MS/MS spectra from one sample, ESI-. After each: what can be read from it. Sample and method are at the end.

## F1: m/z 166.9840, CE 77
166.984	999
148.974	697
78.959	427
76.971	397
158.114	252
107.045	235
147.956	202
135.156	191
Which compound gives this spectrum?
Ion formula C4H7O3S2-; adduct and structure open. A better scan would help confirm this. Eluted at 14.4 min.

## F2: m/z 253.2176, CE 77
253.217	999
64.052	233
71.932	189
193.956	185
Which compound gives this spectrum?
Ion formula C16H29O2-; adduct and structure open. Eluted at 14.4 min.

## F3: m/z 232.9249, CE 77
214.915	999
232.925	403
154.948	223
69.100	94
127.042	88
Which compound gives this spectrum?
Likely inorganic or metal-containing ion. Eluted at 14.4 min.

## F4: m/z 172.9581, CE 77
154.948	999	C2H3O4S2- (loss of H2O)
131.083	962
76.970	256	CHO2S- (loss of CH4O3S)
172.958	87	C2H5O5S2- (precursor)
94.981	40	CH3O3S- (loss of CH2O2S)
52.946	29
Annotation?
Ion formula C2H5O5S2-; adduct and structure open. A better scan would help confirm this. The spectrum may be mixed. Eluted at 14.4 min.

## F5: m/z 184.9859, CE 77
78.959	999	O3P- (loss of C3H6O4)
96.970	679	H2O4P- (loss of C3H4O3)
184.986	66	C3H6O7P- (precursor)
46.052	55
Best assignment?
[M-H]- of C3H7O7P; a weak lead is 3-phosphoglyceric acid, O=C(O)C(O)COP(=O)(O)O or something close to it. Eluted at 14.4 min.
Possible structures for C3H7O7P [M-H]- (probability): 3-phosphoglyceric acid, O=C(O)C(O)COP(=O)(O)O: 0.41 | 2-phosphoglyceric acid, O=C(O)C(CO)OP(=O)(O)O: 0.22 | (3-hydroperoxy-2-oxopropyl) dihydrogen phosphate, O=C(COO)COP(=O)(O)O: 0.05 | phosphono 2,3-dihydroxypropanoate, O=C(OP(=O)(O)O)C(O)CO: 0.04 | none of these: 0.28

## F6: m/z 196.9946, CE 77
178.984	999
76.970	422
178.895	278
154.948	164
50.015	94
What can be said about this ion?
Likely inorganic or metal-containing ion. Eluted at 14.4 min.

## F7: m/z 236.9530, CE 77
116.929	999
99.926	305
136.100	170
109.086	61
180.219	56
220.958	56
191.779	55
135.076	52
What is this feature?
Likely inorganic or metal-containing ion. A better scan would help confirm this. Eluted at 14.4 min.

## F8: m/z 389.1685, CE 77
189.088	999	C7H13N2O4-
128.072	477	C6H10NO2-
199.075	385	C11H9N3O-•
204.116	363	C13H16O2-•
233.953	350
246.985	343
Annotation?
[M-H]- of C15H26N4O8; a weak lead is alanyl-gamma-glutamyl-meso-diaminopimelic acid, CC(N)C(=O)NC(CCC(=O)NC(CCCC(N)C(=O)O)C(=O)O)C(=O)O or something close to it. Eluted at 14.4 min.
Possible structures for C15H26N4O8 [M-H]- (probability): alanyl-gamma-glutamyl-meso-diaminopimelic acid, CC(N)C(=O)NC(CCC(=O)NC(CCCC(N)C(=O)O)C(=O)O)C(=O)O: 0.56 | none of these: 0.44

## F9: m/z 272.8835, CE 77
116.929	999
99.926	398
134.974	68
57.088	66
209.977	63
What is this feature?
Likely inorganic or metal-containing ion. Eluted at 14.5 min.

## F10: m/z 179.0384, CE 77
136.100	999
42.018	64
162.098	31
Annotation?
Ion formula probably C6H11O4S-. Another ion of the same compound would help confirm this. Some main peaks are unassigned, so the spectrum may be mixed. The spectrum may be mixed. Eluted at 14.5 min.

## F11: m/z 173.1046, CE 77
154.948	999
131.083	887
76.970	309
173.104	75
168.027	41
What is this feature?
[M-H]- of C6H14N4O2, probably Arginine, NC(N)=NCCCC(N)C(=O)O. Some main peaks are unassigned, so the spectrum may be mixed. The spectrum may be mixed. Eluted at 14.5 min.

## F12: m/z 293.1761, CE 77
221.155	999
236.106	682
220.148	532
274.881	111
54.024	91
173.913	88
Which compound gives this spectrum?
Formula candidates: C17H25O4- 0.90. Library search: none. Eluted at 14.5 min.

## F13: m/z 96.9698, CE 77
78.959	999	CClO2- (loss of H2O)
96.970	213	CH2ClO3- (precursor)
79.958	81
What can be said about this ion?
Ion formula probably CH2ClO3-. A better scan would help confirm this. Eluted at 14.5 min.
Possible structures for CH3ClO3 [M-H]- (probability): chloromethanetriol, OC(O)(O)Cl: 0.21 | none of these: 0.79

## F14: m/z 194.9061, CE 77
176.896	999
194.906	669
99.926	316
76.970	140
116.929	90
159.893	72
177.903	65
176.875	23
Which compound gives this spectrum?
Likely inorganic or metal-containing ion. Eluted at 14.5 min.

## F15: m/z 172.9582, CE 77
154.948	999	C2H3O4S2- (loss of H2O)
131.083	669
76.970	211	CHO2S- (loss of CH4O3S)
172.958	72	C2H5O5S2- (precursor)
159.112	34
What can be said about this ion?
Ion formula C2H5O5S2-; adduct and structure open. A better scan would help confirm this. The spectrum may be mixed. Eluted at 14.5 min.

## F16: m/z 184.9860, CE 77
78.959	999	O3P- (loss of C3H6O4)
96.970	805	H2O4P- (loss of C3H4O3)
174.114	55
85.891	53
Identity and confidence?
[M-H]- of C3H7O7P; a weak lead is 2-phosphoglyceric acid, O=C(O)C(CO)OP(=O)(O)O or something close to it. Eluted at 14.5 min.
Possible structures for C3H7O7P [M-H]- (probability): 3-phosphoglyceric acid, O=C(O)C(O)COP(=O)(O)O: 0.30 | 2-phosphoglyceric acid, O=C(O)C(CO)OP(=O)(O)O: 0.30 | none of these: 0.40

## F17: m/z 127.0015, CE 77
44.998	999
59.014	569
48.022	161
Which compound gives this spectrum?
Probably not a sample metabolite as such: salt cluster ion, C3H4O4Na-. A better scan would help confirm this. Eluted at 14.5 min.

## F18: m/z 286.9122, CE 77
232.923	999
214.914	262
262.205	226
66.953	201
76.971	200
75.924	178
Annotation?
Likely inorganic or metal-containing ion. Eluted at 14.5 min.

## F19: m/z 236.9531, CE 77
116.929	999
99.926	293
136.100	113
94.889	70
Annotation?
Likely inorganic or metal-containing ion. A better scan would help confirm this. Eluted at 14.5 min.

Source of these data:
Acquired on: Thermo Orbitrap Exploris 240
Preparation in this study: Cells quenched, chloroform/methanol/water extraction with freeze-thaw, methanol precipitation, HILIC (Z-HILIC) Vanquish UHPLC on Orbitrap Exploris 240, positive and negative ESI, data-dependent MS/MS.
Run type: pooled QC
Run details: material: Bacterial cells
Project: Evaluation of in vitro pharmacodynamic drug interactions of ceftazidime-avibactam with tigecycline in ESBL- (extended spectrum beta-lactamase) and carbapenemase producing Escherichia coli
